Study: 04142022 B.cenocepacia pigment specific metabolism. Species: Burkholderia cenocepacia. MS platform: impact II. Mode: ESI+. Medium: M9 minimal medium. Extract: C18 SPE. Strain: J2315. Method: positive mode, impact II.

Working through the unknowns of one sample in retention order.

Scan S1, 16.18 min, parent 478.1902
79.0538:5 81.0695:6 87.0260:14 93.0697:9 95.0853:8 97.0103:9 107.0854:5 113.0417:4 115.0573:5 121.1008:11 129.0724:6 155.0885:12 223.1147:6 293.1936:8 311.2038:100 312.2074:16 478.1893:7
Low-mass fragments fit 121.1008 C9H13+, 95.0853 C7H11+, 93.0697 C7H9+, 81.0695 C6H9+, 79.0538 C6H7+. Tentative formulas, best first: C24H32NO7S+ 0.14. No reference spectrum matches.

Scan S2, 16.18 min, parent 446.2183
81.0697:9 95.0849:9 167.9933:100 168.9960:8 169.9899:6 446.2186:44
Low-mass fragments fit 95.0849 C7H11+, 81.0697 C6H9+. No formula scored well. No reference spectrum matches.

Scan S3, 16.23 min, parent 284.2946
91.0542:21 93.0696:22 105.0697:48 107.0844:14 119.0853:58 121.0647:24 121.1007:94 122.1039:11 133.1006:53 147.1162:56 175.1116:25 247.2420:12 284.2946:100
Assigned ions: 121.1007 C9H13+, 93.0696 C7H9+. Ion formula C18H38NO+; adduct and structure open.

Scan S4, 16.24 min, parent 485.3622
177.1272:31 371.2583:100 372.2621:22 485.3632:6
Fragment formulas: 371.2583 C24H35O3+, 177.1272 C12H17O+. Best ion formula, uncertain: C31H49O4+.

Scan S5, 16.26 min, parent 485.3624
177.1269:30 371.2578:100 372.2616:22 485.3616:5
Fragments: 371.2578 C24H35O3+, 177.1269 C12H17O+. Best ion formula, uncertain: C31H49O4+.

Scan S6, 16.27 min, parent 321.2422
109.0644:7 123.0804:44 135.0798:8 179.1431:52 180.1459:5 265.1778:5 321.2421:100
Peaks explained: 179.1431 C12H19O+, 135.0798 C9H11O+, 123.0804 C8H11O+. C20H33O3+; most likely C20H32O3 as [M+H]+. No structure assigned.
Candidates for C20H32O3 [M+H]+, with the chance of each: 12,15-Epoxy-13,14-dimethyloctadeca-12,14,16-trienoic acid, CC=Cc1oc(CCCCCCCCCCC(=O)O)c(C)c1C: 0.06; CCCCCc1oc(C=CCCCCCCC(=O)O)c(C)c1C (in silico): 0.04; CCCCCCCC=C1C(=O)C=CC1CCCCCCC(=O)O: 0.04; not listed: 0.86

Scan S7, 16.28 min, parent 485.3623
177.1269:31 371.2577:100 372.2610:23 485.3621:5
Fragment formulas: 371.2577 C24H35O3+, 177.1269 C12H17O+. Best ion formula, uncertain: C31H49O4+.

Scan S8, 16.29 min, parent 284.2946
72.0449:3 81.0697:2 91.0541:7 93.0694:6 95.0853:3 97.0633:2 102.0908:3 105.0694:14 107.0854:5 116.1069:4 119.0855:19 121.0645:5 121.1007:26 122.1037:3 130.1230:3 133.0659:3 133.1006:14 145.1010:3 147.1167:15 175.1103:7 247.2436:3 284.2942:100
Assigned ions: 121.1007 C9H13+, 116.1069 C6H14NO+, 107.0854 C8H11+, 102.0908 C5H12NO+, 95.0853 C7H11+, 93.0694 C7H9+. C18H38NO+; most likely C18H37NO as [M+H]+. No structure assigned.

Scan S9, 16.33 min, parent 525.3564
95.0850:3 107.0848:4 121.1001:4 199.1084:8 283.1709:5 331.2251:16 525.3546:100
Low-mass fragments fit 107.0848 C8H11+, 95.0850 C7H11+. No formula scored well. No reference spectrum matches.

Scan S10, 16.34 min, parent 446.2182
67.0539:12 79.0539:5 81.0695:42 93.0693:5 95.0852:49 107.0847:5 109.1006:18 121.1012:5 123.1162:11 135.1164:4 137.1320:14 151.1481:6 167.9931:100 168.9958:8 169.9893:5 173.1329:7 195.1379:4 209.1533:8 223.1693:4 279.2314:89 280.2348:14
Low-mass fragments fit 151.1481 C11H19+, 137.1320 C10H17+, 123.1162 C9H15+, 109.1006 C8H13+, 107.0847 C8H11+, 95.0852 C7H11+, 81.0695 C6H9+, 67.0539 C5H7+. No formula scored well. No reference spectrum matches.

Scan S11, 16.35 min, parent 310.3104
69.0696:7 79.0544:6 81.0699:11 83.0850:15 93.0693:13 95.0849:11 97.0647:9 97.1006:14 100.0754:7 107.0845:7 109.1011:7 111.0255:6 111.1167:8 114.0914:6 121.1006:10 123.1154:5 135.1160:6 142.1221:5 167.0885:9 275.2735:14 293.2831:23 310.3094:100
Mass differences fit NH3 to 293.2831, H2O + NH3 to 275.2735. Fragment formulas: 293.2831 C20H37O+, 275.2735 C20H35+, 97.1006 C7H13+, 83.0850 C6H11+. Probably FA 20:1 amide, C20H39NO, as [M+H]+.

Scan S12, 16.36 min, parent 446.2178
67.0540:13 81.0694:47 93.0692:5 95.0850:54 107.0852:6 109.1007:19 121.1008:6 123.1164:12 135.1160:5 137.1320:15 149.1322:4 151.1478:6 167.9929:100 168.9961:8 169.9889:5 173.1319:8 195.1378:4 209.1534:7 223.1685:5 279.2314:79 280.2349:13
Low-mass fragments fit 173.1319 C13H17+, 137.1320 C10H17+, 123.1164 C9H15+, 109.1007 C8H13+, 107.0852 C8H11+, 95.0850 C7H11+, 81.0694 C6H9+, 67.0540 C5H7+. Tentative formulas, best first: C24H32NO7+ 0.19. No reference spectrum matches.

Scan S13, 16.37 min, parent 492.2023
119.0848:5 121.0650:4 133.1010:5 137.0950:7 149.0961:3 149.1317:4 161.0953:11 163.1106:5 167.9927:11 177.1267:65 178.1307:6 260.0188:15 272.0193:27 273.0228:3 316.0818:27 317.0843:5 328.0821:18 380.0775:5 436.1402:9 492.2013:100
Mass differences fit C4H8 to 436.1402. Best ion formula, uncertain: C29H34NO2S2+.

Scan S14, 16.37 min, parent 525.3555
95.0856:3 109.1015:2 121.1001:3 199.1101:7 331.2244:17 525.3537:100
Low-mass fragments fit 109.1015 C8H13+, 95.0856 C7H11+. No formula scored well. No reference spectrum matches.

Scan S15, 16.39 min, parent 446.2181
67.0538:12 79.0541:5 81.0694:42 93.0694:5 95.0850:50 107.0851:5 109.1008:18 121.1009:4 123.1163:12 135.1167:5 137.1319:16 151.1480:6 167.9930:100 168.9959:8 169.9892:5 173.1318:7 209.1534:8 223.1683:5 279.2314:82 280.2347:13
Low-mass fragments fit 173.1318 C13H17+, 151.1480 C11H19+, 137.1319 C10H17+, 123.1163 C9H15+, 109.1008 C8H13+, 95.0850 C7H11+, 81.0694 C6H9+, 67.0538 C5H7+. Tentative formulas, best first: C24H32NO7+ 0.14. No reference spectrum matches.

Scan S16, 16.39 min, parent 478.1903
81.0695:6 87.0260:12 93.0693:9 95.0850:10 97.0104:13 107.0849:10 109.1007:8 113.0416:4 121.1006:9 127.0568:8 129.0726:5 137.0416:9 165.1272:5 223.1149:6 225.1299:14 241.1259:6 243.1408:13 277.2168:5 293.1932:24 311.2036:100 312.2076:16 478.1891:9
Low-mass fragments fit 165.1272 C11H17O+, 121.1006 C9H13+, 109.1007 C8H13+, 107.0849 C8H11+, 95.0850 C7H11+, 93.0693 C7H9+, 81.0695 C6H9+. Tentative formulas, best first: C24H32NO7S+ 0.14. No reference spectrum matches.

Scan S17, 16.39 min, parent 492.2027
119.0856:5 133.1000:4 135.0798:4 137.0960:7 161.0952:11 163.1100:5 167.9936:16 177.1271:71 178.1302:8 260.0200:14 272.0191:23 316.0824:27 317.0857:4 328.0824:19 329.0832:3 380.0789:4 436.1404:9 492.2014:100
Mass differences fit C4H8 to 436.1404. Fragments: 328.0824 C18H18NOS2+, 316.0824 C17H18NOS2+, 272.0191 C14H10NOS2+, 260.0200 C13H10NOS2+, 177.1271 C12H17O+, 167.9936 C7H6NS2+. Best ion formula, uncertain: C29H34NO2S2+.

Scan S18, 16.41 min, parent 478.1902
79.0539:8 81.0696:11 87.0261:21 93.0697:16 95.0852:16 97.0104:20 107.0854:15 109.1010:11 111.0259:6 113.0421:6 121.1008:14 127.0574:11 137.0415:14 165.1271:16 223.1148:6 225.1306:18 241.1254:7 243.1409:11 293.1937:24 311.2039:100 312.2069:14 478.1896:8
Low-mass fragments fit 165.1271 C11H17O+, 121.1008 C9H13+, 109.1010 C8H13+, 107.0854 C8H11+, 95.0852 C7H11+, 93.0697 C7H9+, 81.0696 C6H9+, 79.0539 C6H7+. Tentative formulas, best first: C24H32NO7S+ 0.13. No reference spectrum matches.

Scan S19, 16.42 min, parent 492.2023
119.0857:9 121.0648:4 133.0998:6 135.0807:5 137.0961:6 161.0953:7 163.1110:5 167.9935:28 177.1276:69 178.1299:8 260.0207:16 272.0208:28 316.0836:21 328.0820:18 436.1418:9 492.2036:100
Assigned ions: 177.1276 C12H17O+, 167.9935 C7H6NS2+. Best ion formula, uncertain: C29H34NO2S2+.

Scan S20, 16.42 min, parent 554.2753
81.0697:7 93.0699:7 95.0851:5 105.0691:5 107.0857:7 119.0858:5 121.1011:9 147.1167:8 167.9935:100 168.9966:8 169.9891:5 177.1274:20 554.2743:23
Low-mass fragments fit 147.1167 C11H15+, 121.1011 C9H13+, 119.0858 C9H11+, 107.0857 C8H11+, 105.0691 C8H9+, 95.0851 C7H11+, 93.0699 C7H9+, 81.0697 C6H9+. No formula scored well. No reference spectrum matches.

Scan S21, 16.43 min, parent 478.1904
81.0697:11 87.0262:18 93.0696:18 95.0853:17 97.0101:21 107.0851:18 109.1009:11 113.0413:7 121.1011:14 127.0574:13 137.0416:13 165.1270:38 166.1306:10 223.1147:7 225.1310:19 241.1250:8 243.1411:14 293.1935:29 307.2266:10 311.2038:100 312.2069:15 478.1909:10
Low-mass fragments fit 165.1270 C11H17O+, 121.1011 C9H13+, 109.1009 C8H13+, 107.0851 C8H11+, 95.0853 C7H11+, 93.0696 C7H9+, 81.0697 C6H9+. Tentative formulas, best first: C24H32NO7S+ 0.14. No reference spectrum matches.

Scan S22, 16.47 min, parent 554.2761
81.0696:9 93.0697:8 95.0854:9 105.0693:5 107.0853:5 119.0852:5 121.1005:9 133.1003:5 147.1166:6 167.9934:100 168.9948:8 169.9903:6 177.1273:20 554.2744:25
Low-mass fragments fit 147.1166 C11H15+, 121.1005 C9H13+, 119.0852 C9H11+, 107.0853 C8H11+, 95.0854 C7H11+, 93.0697 C7H9+, 81.0696 C6H9+. No formula scored well. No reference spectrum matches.
